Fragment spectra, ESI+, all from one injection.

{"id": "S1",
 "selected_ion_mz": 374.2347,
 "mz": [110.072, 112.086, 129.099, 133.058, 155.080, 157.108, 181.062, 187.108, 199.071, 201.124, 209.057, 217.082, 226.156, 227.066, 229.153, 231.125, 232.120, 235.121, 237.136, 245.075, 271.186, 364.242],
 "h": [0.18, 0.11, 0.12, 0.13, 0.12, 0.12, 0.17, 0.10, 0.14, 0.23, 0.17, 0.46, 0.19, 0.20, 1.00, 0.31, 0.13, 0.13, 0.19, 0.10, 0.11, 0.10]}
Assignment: Low-mass fragments fit 112.086 C5H10N3+. No confident formula. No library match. It comes off at 1.4 min.

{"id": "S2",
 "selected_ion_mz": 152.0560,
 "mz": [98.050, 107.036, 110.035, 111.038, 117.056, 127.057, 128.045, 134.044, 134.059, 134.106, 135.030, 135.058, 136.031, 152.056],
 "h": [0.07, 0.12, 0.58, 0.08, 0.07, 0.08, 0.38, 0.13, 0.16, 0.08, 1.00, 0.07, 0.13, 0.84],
 "ion": ["", "", "C4H4N3O+ loss of CH2N2", "", "", "", "", "", "", "", "C5H3N4O+ loss of NH3", "", "", "C5H6N5O+ precursor"]}
Assignment: Tentative composition C5H6N5O+. The call may need more than this one scan. Confidence 0.69. It comes off at 1.3 min.

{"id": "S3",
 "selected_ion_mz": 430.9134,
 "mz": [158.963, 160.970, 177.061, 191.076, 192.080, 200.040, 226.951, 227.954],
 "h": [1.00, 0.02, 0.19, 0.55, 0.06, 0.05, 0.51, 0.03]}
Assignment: Probably not a sample metabolite as such: salt cluster ion, C6O6F9Na4+. Confidence 0.95. It comes off at 0.9 min.

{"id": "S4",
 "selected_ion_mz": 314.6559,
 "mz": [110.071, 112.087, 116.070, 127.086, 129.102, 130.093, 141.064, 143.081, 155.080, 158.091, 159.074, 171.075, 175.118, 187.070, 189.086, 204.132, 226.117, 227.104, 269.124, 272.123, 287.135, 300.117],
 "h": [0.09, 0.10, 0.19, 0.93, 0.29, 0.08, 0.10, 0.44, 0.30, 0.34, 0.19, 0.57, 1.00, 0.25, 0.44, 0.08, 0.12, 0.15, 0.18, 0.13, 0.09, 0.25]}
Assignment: No confident formula. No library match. It comes off at 1.0 min.

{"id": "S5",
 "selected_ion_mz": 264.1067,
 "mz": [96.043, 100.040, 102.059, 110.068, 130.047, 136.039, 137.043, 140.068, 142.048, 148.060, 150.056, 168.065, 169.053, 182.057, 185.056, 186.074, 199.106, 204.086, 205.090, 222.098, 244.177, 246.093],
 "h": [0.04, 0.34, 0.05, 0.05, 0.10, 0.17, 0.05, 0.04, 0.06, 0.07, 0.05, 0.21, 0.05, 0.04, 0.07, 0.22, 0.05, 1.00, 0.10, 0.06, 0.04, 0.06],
 "ion": ["", "", "", "", "", "C7H6NO2+", "", "", "", "C5H10NO4+", "", "C8H10NO3+ loss of C2H8O4", "", "", "", "", "", "C8H14NO5+ loss of C2H4O2", "", "", "", ""]}
Assignment: C10H18NO7+; most likely C10H17NO7 as [M+H]+. No structure assigned. A better scan would help confirm this. Confidence 0.81. It comes off at 1.4 min.

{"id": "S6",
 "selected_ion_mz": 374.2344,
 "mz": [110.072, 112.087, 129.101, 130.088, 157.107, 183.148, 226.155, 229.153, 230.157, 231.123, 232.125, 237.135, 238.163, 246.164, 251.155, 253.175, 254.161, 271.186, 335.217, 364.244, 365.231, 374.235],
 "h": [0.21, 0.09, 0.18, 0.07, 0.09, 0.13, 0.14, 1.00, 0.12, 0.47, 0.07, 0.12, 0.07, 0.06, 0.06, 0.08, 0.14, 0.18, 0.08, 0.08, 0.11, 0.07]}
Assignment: No confident formula. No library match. It comes off at 1.1 min.

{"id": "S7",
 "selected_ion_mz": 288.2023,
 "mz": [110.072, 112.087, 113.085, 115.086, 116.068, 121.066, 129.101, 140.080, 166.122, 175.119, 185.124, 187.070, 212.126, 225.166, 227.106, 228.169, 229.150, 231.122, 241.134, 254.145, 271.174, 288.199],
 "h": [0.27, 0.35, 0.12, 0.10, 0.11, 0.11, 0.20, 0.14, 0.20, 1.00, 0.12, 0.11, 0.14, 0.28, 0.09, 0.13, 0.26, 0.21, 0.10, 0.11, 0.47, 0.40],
 "ion": ["", "C5H10N3+", "", "C5H11N2O+", "", "", "", "C6H10N3O+", "C10H16NO+", "C6H15N4O2+", "", "", "C9H16N4O2+•", "", "", "C11H22N3O2+ loss of CH4N2O", "", "", "", "", "C12H23N4O3+ loss of NH3", "C12H26N5O3+ precursor"]}
Assignment: C12H26N5O3+; most likely C12H25N5O3 as [M+H]+. No structure assigned. Class: Carboxylic acids and derivatives. A better scan would help confirm this. Confidence 0.92. It comes off at 1.3 min.

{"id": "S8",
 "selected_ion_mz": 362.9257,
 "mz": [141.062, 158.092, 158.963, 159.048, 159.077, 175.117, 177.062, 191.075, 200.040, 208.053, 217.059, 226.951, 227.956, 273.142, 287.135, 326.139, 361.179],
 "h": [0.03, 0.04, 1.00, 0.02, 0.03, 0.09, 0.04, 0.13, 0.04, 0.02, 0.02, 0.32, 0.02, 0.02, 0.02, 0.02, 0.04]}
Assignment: Probably not a sample metabolite as such: salt cluster ion, C5HO6F6Na4+. Confidence 0.96. It comes off at 0.9 min.

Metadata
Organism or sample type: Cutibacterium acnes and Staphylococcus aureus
Acquired on: maXis
Study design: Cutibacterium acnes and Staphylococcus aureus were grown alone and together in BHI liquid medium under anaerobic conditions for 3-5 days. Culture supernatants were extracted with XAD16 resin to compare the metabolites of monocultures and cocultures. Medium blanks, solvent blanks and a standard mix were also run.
Sample metadata: setting: anaerobic culture; material: culture supernatant XAD16 extract; method: C18 reversed phase, ESI positive, maXis Q-TOF; treatment: coculture; strain: KPA171202 and JE2; medium: BHI liquid medium
Title: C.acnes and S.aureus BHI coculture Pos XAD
